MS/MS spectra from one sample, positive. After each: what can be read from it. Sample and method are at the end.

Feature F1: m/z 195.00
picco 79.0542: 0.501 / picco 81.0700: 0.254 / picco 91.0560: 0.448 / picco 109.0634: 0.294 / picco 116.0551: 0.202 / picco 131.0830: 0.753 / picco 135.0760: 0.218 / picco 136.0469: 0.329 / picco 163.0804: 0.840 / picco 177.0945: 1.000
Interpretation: No annotation. RT = 354 s

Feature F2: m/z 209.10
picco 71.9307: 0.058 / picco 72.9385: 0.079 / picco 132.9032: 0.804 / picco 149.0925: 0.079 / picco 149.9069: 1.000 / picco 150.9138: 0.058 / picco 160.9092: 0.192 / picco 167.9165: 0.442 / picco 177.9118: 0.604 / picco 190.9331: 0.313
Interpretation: Reads as inorganic or metal-containing ion. (p = 0.80). RT = 354 s

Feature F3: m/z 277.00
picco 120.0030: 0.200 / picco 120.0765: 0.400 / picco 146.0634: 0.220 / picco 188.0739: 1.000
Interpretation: Reads as inorganic or metal-containing ion. This scan alone may not settle the call. (p = 0.78). RT = 354 s

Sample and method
Organism: Mus musculus
MS platform: ABI Sciex 5600 TripleTOF
Genotype: Ahr heterozygous (Ahr+/-)
Material: serum
Treatment: none (chow diet)
Sample: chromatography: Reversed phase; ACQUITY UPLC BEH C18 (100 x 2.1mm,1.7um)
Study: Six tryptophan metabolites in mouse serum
